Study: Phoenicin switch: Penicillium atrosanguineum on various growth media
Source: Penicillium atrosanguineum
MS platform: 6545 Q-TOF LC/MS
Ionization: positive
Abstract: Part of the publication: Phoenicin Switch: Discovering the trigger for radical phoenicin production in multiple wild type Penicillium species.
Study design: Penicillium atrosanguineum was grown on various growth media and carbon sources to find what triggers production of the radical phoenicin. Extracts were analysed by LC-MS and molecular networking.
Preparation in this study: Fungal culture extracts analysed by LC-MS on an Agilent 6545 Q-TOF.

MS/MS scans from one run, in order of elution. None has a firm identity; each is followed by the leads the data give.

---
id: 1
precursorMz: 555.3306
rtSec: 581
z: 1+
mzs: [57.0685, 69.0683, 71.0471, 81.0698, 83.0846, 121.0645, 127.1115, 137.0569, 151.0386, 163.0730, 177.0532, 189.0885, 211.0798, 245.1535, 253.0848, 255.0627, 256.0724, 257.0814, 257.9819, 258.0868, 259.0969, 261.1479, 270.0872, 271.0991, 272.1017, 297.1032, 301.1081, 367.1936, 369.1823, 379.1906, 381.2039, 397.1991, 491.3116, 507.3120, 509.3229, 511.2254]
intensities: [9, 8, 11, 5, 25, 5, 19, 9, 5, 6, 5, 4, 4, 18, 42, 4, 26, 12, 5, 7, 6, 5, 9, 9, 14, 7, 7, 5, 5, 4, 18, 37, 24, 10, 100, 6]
annotation: [null, null, null, "C6H9+", "C6H11+", "C8H9O+", "C8H15O+", null, "C8H7O3+", null, null, null, null, "C16H21O2+", "C16H13O3+", null, "C15H12O4+•", "C15H13O4+", null, null, "C15H15O4+", "C16H21O3+", null, null, null, null, "C17H17O5+", null, null, null, "C24H29O4+", "C24H29O5+", null, "C32H43O5+", null, null]
-> Tentative composition C33H47O7+. Confidence 0.55.

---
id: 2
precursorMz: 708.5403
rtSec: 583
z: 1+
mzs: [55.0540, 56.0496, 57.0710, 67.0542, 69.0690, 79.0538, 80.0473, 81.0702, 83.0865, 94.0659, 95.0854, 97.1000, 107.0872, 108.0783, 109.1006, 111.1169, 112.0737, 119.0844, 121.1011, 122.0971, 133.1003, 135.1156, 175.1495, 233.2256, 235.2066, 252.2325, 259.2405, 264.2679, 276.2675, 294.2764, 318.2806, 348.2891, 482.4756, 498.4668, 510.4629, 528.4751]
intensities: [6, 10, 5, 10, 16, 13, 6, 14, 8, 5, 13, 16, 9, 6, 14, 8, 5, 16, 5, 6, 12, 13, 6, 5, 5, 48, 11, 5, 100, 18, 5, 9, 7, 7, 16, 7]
annotation: ["C4H7+", "C3H6N+", null, "C5H7+", "C5H9+", "C6H7+", null, "C6H9+", null, "C6H8N+", "C7H11+", null, null, null, "C8H13+", "C8H15+", null, "C9H11+", "C9H13+", "C8H12N+", "C10H13+", null, null, "C17H29+", null, "C16H30NO+", null, "C18H34N+", "C19H34N+", null, null, "C22H38NO2+", null, "C34H60NO+", null, "C35H62NO2+"]
-> Ion C41H74NO8+, likely [M+H]+ of C41H73NO8; structure open. Confidence 0.73.

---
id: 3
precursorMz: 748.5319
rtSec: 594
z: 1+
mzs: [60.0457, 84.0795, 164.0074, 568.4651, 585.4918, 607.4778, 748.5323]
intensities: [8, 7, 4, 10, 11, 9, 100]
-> The ion is C41H75NNaO9+. This ion alone may not settle the call.

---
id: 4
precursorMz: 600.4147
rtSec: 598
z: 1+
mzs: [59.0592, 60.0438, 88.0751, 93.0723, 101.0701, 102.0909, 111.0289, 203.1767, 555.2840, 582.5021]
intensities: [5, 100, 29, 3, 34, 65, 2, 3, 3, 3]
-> Fragments with one fitting formula: 88.0751 C4H10NO+, 60.0438 C2H6NO+.

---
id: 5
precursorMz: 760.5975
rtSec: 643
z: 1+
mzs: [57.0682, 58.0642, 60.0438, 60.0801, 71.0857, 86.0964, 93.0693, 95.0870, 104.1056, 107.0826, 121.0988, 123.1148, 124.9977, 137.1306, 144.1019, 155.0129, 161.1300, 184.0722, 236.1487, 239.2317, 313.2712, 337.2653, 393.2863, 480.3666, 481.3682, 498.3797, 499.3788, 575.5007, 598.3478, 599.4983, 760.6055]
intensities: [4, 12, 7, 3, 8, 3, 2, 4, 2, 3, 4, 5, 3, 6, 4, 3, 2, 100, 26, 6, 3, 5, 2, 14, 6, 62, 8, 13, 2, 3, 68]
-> Fragments with one fitting formula: 71.0857 C5H11+, 60.0438 C2H6NO+.

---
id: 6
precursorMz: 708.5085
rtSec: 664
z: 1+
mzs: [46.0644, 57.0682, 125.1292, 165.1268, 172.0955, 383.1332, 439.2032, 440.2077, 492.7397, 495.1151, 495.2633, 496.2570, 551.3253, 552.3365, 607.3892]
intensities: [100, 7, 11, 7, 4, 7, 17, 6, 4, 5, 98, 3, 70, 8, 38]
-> Fragments with one fitting formula: 46.0644 C2H8N+. Formula candidates: C46H66N3O3+ (77% of fragment height).

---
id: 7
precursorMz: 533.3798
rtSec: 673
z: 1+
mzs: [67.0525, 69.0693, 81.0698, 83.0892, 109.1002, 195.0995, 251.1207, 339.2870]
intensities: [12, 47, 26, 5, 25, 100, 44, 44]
annotation: [null, "C5H9+", "C6H9+", null, "C8H13+", "C9H16NaO3+", null, "C19H40NaO3+"]
-> Tentative composition C30H54NaO6+.

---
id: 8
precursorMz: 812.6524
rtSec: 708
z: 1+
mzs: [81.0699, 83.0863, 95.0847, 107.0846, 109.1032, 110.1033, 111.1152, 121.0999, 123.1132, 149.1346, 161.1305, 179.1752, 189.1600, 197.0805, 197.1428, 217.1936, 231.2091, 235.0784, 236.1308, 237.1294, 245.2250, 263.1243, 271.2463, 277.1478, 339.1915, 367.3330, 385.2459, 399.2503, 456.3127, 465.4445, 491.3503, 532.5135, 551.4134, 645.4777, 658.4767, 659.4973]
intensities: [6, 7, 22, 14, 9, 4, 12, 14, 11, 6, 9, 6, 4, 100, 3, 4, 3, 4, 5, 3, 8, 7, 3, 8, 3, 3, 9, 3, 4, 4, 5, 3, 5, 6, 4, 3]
annotation: ["C6H9+", "C6H11+", "C7H11+", "C8H11+", null, null, null, null, null, null, null, null, null, "C10H13O4+", null, null, null, null, null, null, "C18H29+", null, null, null, null, null, null, null, null, null, "C26H52O6P+", null, null, null, null, null]
-> Tentative composition C47H91NO7P+. Likely class: Glycerophospholipids. Confidence 0.58.
